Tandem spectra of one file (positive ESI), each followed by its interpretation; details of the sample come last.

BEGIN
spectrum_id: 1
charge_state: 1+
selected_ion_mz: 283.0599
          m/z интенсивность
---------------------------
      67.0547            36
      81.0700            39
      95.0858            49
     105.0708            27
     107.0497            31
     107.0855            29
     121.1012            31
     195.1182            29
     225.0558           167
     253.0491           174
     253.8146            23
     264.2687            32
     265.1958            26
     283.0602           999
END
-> Tentatively Pseudobaptigenin, O=c1c(-c2ccc3c(c2)OCO3)coc2cc(O)ccc12 or a related isomer (C16H10O5, [M+H]+). Retention time: 4.5 min.

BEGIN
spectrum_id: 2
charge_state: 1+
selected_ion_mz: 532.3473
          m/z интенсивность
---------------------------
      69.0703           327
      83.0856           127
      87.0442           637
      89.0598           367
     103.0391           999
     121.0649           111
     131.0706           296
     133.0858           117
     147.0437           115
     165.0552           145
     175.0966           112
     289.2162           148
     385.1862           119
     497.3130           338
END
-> Ion C27H50NO9+, likely [M+NH4]+ of C27H46O9; structure open. Estimated probability 0.87. Retention time: 5.2 min.
Peak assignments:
497.3130 C27H45O8+
289.2162 C19H29O2+
175.0966 C8H15O4+
165.0552 C9H9O3+
147.0437 C9H7O2+
133.0858 C6H13O3+
131.0706 C6H11O3+
121.0649 C8H9O+
103.0391 C4H7O3+
89.0598 C4H9O2+
87.0442 C4H7O2+
83.0856 C6H11+
69.0703 C5H9+

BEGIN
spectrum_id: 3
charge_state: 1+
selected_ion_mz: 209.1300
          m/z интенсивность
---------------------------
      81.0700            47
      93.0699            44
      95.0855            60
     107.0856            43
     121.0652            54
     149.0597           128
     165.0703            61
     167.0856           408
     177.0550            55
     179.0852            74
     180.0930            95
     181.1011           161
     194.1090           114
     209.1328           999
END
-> Fragments with one fitting formula: 121.0652 C8H9O+, 107.0856 C8H11+, 95.0855 C7H11+, 93.0699 C7H9+, 81.0700 C6H9+. Retention time: 4.1 min.

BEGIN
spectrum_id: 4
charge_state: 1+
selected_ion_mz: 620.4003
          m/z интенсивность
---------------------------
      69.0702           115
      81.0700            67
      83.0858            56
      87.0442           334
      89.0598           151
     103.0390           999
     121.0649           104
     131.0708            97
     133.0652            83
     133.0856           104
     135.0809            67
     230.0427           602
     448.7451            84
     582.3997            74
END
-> Tentative composition C31H58NO11+. Estimated probability 0.73. Retention time: 5.3 min.
Chance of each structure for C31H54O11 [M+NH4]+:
O=C(O)COCCOCCOCCOCCOCCOCCOCCOc1ccc(CCCCCCCCCO)cc1 (in silico) (0.15)
not listed (0.85)
Peak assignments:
230.0427 C9H10O7+•
135.0809 C9H11O+
133.0856 C6H13O3+
133.0652 C9H9O+
131.0708 C6H11O3+
121.0649 C8H9O+
103.0390 C4H7O3+
89.0598 C4H9O2+
87.0442 C4H7O2+
83.0858 C6H11+
81.0700 C6H9+
69.0702 C5H9+

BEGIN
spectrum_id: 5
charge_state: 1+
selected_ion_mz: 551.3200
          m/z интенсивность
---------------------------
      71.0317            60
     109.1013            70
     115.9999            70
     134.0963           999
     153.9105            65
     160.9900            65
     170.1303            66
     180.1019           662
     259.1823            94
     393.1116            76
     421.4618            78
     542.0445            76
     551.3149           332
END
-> Fragments with one fitting formula: 134.0963 C9H12N+, 109.1013 C8H13+. Retention time: 4.8 min.

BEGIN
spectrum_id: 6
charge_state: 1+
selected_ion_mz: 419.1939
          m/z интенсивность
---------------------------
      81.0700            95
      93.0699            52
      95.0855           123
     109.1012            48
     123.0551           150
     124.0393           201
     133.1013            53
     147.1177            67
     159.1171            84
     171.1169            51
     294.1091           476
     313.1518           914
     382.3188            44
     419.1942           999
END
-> Fragments with one fitting formula: 171.1169 C13H15+, 159.1171 C12H15+, 133.1013 C10H13+, 124.0393 C6H6NO2+, 123.0551 C6H7N2O+, 109.1012 C8H13+, 95.0855 C7H11+, 93.0699 C7H9+, 81.0700 C6H9+. Retention time: 4.5 min.

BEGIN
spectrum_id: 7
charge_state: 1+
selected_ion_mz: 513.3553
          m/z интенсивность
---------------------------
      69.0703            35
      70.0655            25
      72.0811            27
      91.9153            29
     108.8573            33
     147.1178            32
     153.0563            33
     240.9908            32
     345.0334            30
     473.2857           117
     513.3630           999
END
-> Fragments with one fitting formula: 72.0811 C4H10N+, 70.0655 C4H8N+, 69.0703 C5H9+. Commonly read as 70.0655 (proline immonium), though other structures fit. Retention time: 5.1 min.

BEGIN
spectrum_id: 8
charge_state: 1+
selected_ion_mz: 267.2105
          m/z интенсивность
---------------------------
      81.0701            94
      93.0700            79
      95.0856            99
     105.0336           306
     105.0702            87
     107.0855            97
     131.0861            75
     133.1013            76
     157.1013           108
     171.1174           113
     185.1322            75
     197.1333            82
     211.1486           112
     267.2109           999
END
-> The ion is C20H27+. Estimated probability 1.00. Retention time: 4.2 min.
Peak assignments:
267.2109 C20H27+ (precursor)
211.1486 C16H19+
197.1333 C15H17+
185.1322 C14H17+
171.1174 C13H15+
157.1013 C12H13+
133.1013 C10H13+
131.0861 C10H11+
107.0855 C8H11+
105.0702 C8H9+
95.0856 C7H11+
93.0700 C7H9+
81.0701 C6H9+

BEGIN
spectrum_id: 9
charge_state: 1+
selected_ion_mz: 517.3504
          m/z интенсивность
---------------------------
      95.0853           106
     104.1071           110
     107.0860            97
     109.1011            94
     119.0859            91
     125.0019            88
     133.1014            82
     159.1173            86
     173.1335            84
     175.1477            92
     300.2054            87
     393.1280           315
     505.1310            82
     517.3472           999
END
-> Fragments with one fitting formula: 159.1173 C12H15+, 133.1014 C10H13+, 119.0859 C9H11+, 109.1011 C8H13+, 107.0860 C8H11+, 104.1071 C5H14NO+, 95.0853 C7H11+. Commonly read as 104.1071 (choline), though other structures fit. Retention time: 5.1 min.

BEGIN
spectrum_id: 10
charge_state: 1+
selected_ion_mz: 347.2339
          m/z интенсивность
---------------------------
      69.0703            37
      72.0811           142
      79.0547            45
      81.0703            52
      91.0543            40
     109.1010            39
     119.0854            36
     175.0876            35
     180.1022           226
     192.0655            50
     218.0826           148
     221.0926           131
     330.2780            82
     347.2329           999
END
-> Fragments with one fitting formula: 119.0854 C9H11+, 109.1010 C8H13+, 91.0543 C7H7+, 81.0703 C6H9+, 79.0547 C6H7+, 72.0811 C4H10N+, 69.0703 C5H9+. Commonly read as 91.0543 (benzyl or tropylium), though other structures fit. Retention time: 5.0 min.

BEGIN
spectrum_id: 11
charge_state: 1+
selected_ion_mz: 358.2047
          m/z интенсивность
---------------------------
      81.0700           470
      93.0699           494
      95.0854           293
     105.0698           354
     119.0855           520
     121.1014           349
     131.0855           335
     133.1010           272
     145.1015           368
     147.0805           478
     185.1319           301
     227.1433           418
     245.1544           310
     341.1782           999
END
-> Ranked ion formulas (unconfirmed): C18H32NO4S+ (100% of fragment height); C21H29ClN3+ (91% of fragment height). Assuming C18H32NO4S+: assigned ions: 341.1782 C18H29O4S+, 245.1544 C16H21O2+, 227.1433 C16H19O+, 185.1319 C14H17+, 147.0805 C10H11O+, 145.1015 C11H13+, 133.1010 C10H13+, 131.0855 C10H11+, 121.1014 C9H13+, 119.0855 C9H11+, 105.0698 C8H9+, 95.0854 C7H11+, 93.0699 C7H9+, 81.0700 C6H9+. Mass differences fit NH3 to 341.1782. Retention time: 4.1 min.

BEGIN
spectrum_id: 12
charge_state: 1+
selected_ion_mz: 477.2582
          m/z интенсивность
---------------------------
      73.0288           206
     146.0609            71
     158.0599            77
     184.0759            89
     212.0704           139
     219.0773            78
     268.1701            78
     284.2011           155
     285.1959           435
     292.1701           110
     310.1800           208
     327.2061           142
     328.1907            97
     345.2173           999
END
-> Ion C25H37N2O7+, likely [M+H]+ of C25H36N2O7; structure open. Estimated probability 0.85. Retention time: 4.3 min.
Peak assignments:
345.2173 C20H29N2O3+
328.1907 C20H26NO3+
327.2061 C20H27N2O2+
310.1800 C20H24NO2+
285.1959 C18H25N2O+
284.2011 C19H26NO+
268.1701 C18H22NO+
219.0773 C11H11N2O3+
212.0704 C13H10NO2+
184.0759 C12H10NO+
158.0599 C10H8NO+
146.0609 C9H8NO+
73.0288 C3H5O2+

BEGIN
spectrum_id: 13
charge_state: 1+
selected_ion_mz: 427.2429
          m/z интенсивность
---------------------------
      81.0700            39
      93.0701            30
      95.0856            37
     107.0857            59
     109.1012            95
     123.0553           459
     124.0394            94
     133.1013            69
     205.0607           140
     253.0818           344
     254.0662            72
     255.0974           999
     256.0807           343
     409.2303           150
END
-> Ranked ion formulas (unconfirmed): C21H35N2O7+ (92% of fragment height). If right, neutral C21H34N2O7, [M+H]+. Assuming C21H35N2O7+: main product ions: 256.0807 C11H14NO6+, 255.0974 C11H15N2O5+, 254.0662 C11H12NO6+, 253.0818 C11H13N2O5+, 205.0607 C10H9N2O3+, 133.1013 C10H13+, 124.0394 C6H6NO2+, 123.0553 C6H7N2O+, 109.1012 C8H13+, 107.0857 C8H11+. Retention time: 4.1 min.

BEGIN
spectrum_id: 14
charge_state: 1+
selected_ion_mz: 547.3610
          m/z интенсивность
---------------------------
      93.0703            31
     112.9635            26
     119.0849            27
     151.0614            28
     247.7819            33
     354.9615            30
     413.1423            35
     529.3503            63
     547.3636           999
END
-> Tentative composition C30H52NaO7+. Retention time: 4.6 min.

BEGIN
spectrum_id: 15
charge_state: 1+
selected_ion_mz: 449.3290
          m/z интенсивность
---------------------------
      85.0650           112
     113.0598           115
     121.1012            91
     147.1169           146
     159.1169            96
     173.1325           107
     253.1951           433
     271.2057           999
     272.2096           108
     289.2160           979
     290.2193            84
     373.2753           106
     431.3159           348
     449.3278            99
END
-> Ranked ion formulas (unconfirmed): C28H41N4O+ (88% of fragment height). Fragments with one fitting formula: 173.1325 C13H17+, 159.1169 C12H15+, 147.1169 C11H15+, 121.1012 C9H13+, 113.0598 C6H9O2+, 85.0650 C5H9O+. Retention time: 5.2 min.

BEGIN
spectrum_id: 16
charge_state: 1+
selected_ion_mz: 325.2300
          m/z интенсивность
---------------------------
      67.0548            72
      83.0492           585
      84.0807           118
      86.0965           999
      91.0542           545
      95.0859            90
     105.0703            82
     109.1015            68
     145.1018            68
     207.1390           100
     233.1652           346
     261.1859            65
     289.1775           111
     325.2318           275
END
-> Fragments with one fitting formula: 145.1018 C11H13+, 109.1015 C8H13+, 105.0703 C8H9+, 95.0859 C7H11+, 91.0542 C7H7+, 86.0965 C5H12N+, 84.0807 C5H10N+, 83.0492 C5H7O+, 67.0548 C5H7+. Commonly read as 91.0542 (benzyl or tropylium), 86.0965 (leucine or isoleucine immonium), though other structures fit. Retention time: 4.0 min.

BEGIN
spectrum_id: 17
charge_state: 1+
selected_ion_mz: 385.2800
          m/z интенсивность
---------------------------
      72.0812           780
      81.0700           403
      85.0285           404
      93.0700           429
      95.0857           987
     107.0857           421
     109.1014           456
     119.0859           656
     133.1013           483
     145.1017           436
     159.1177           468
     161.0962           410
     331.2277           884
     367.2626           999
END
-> Fragments with one fitting formula: 145.1017 C11H13+, 133.1013 C10H13+, 119.0859 C9H11+, 109.1014 C8H13+, 107.0857 C8H11+, 95.0857 C7H11+, 93.0700 C7H9+, 85.0285 C4H5O2+, 81.0700 C6H9+, 72.0812 C4H10N+. Retention time: 4.5 min.

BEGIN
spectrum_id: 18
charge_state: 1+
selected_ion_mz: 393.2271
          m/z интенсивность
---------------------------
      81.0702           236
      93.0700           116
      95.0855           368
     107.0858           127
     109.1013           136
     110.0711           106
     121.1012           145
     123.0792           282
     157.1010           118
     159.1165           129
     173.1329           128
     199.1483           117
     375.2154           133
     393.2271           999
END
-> Ion C22H33O6+, likely [M+H]+ of C22H32O6; structure open. Estimated probability 0.79. Retention time: 4.2 min.
Chance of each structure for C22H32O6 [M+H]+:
11-Hydroperoxy-H4-neuroprostane, CCC=CCC=CCC=CCC(C=CC1C2CC(OO2)C1CCC(=O)O)OO (0.18)
CCC=CCC=CCC=CC=CC1CC(C(CC=CCCC(=O)O)OO)OO1 (0.14)
10-hydroperoxy-h4-neuroprostane, CCC=CCC1C2CC(OO2)C1C=CC(CC=CCC=CCCC(=O)O)OO (0.12)
C=C1CCC2C(C)(CO)C(O)CCC2(C)C1C=CC1=CC(CO)(CO)OC1=O (0.05)
not listed (0.51)
Peak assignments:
393.2271 C22H33O6+ (precursor)
375.2154 C22H31O5+
199.1483 C15H19+
173.1329 C13H17+
159.1165 C12H15+
157.1010 C12H13+
121.1012 C9H13+
109.1013 C8H13+
107.0858 C8H11+
95.0855 C7H11+
93.0700 C7H9+
81.0702 C6H9+

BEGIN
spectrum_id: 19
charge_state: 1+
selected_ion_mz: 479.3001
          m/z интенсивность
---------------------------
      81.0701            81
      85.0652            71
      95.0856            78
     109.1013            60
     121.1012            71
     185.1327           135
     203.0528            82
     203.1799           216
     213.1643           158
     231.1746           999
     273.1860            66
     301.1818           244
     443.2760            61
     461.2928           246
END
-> Tentative composition C27H43O7+. Estimated probability 0.83. Retention time: 5.0 min.
Peak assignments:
273.1860 C18H25O2+
231.1746 C16H23O+
213.1643 C16H21+
203.1799 C15H23+
185.1327 C14H17+
121.1012 C9H13+
109.1013 C8H13+
95.0856 C7H11+
85.0652 C5H9O+
81.0701 C6H9+

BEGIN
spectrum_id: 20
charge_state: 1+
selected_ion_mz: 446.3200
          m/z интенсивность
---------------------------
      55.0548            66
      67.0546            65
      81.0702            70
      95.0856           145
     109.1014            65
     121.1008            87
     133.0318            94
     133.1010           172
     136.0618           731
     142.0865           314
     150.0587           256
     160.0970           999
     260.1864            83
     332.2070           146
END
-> Fragments with one fitting formula: 160.0970 C7H14NO3+, 142.0865 C7H12NO2+, 136.0618 C5H6N5+, 133.1010 C10H13+, 121.1008 C9H13+, 109.1014 C8H13+, 95.0856 C7H11+, 81.0702 C6H9+, 67.0546 C5H7+, 55.0548 C4H7+. Commonly read as 136.0618 (protonated adenine), though other structures fit. Retention time: 4.1 min.

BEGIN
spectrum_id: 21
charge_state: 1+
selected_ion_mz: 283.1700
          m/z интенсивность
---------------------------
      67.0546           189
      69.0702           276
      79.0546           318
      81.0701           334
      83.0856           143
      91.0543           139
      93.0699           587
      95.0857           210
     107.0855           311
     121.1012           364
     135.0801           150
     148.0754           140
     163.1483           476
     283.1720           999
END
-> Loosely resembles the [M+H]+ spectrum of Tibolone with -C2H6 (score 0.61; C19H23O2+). Ranked ion formulas (unconfirmed): C19H23O2+ (90% of fragment height). Fragments with one fitting formula: 163.1483 C12H19+, 121.1012 C9H13+, 107.0855 C8H11+, 95.0857 C7H11+, 93.0699 C7H9+, 91.0543 C7H7+, 83.0856 C6H11+, 81.0701 C6H9+, 79.0546 C6H7+, 69.0702 C5H9+, 67.0546 C5H7+. Commonly read as 91.0543 (benzyl or tropylium), though other structures fit. Retention time: 4.9 min.

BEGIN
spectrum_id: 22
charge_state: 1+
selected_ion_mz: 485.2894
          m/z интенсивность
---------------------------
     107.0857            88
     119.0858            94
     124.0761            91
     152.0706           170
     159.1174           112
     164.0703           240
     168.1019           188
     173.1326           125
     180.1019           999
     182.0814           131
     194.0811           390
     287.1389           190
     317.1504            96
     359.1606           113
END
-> Tentative composition C27H42NaO6+. This ion alone may not settle the call. Some main peaks are unassigned, so the spectrum may be mixed. Retention time: 4.2 min.

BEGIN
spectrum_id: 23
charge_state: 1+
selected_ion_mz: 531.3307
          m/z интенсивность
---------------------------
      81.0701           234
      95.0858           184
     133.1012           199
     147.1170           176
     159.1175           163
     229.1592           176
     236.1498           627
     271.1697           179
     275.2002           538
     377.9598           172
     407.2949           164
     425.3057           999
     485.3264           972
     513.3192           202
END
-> Tentative composition C31H47O7+. Estimated probability 0.76. Retention time: 4.4 min.
Peak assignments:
485.3264 C30H45O5+
425.3057 C28H41O3+
407.2949 C28H39O2+
275.2002 C18H27O2+
271.1697 C18H23O2+
229.1592 C16H21O+
159.1175 C12H15+
147.1170 C11H15+
133.1012 C10H13+
95.0858 C7H11+
81.0701 C6H9+

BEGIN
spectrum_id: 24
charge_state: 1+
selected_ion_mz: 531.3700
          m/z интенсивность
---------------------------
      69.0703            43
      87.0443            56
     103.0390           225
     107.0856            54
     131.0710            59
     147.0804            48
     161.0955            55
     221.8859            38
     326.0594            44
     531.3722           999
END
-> Fragments with one fitting formula: 131.0710 C6H11O3+, 107.0856 C8H11+, 103.0390 C4H7O3+, 87.0443 C4H7O2+, 69.0703 C5H9+. Retention time: 5.2 min.

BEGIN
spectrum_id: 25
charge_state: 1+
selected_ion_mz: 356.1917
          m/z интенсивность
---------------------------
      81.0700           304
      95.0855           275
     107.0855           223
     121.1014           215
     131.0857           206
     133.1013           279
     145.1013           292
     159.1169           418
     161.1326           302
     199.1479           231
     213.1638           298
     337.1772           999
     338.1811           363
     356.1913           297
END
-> Fragments with one fitting formula: 145.1013 C11H13+, 133.1013 C10H13+, 131.0857 C10H11+, 121.1014 C9H13+, 107.0855 C8H11+, 95.0855 C7H11+, 81.0700 C6H9+. Retention time: 4.6 min.

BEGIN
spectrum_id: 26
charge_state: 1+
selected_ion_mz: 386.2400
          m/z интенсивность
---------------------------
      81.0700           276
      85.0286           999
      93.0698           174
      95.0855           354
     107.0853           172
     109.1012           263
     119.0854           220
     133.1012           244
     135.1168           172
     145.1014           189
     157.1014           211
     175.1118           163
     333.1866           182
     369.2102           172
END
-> Fragments with one fitting formula: 157.1014 C12H13+, 145.1014 C11H13+, 135.1168 C10H15+, 133.1012 C10H13+, 119.0854 C9H11+, 109.1012 C8H13+, 107.0853 C8H11+, 95.0855 C7H11+, 93.0698 C7H9+, 85.0286 C4H5O2+, 81.0700 C6H9+. Retention time: 4.6 min.

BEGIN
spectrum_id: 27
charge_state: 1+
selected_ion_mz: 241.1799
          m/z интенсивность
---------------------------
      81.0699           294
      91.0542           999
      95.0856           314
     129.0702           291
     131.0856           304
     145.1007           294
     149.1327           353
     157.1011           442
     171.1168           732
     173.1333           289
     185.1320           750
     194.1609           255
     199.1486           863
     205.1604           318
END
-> Tentative composition C14H25O3+. Estimated probability 0.74. Retention time: 5.1 min.
Peak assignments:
173.1333 C13H17+
171.1168 C13H15+
157.1011 C12H13+
149.1327 C11H17+
145.1007 C11H13+
131.0856 C10H11+
129.0702 C10H9+
95.0856 C7H11+
91.0542 C7H7+
81.0699 C6H9+

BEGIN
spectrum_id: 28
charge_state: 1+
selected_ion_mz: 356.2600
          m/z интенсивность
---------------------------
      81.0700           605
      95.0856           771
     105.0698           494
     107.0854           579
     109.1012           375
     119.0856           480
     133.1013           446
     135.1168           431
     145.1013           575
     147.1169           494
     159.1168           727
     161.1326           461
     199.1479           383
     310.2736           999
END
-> Fragments with one fitting formula: 161.1326 C12H17+, 159.1168 C12H15+, 147.1169 C11H15+, 145.1013 C11H13+, 135.1168 C10H15+, 133.1013 C10H13+, 119.0856 C9H11+, 109.1012 C8H13+, 107.0854 C8H11+, 105.0698 C8H9+, 95.0856 C7H11+, 81.0700 C6H9+. Retention time: 4.8 min.

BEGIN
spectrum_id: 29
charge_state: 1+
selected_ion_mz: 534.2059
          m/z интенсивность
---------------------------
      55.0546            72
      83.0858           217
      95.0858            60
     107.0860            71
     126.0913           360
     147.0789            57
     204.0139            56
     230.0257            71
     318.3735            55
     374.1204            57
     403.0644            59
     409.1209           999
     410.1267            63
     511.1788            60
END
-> Fragments with one fitting formula: 126.0913 C7H12NO+, 107.0860 C8H11+, 95.0858 C7H11+, 83.0858 C6H11+, 55.0546 C4H7+. Retention time: 5.0 min.

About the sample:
Species: Mus musculus
Mass spectrometer: Q Exactive
Strain: C57BL/6N
Time: surgery
Extract: methanol-water (1:1)
Method: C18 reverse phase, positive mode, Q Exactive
Material: stool
Latitude and longitude as deposited: 42.06 N, 87.67 W
Treatment: BBS (control)
Sleep: ad libitum
Data set: ONR Primary - Stool
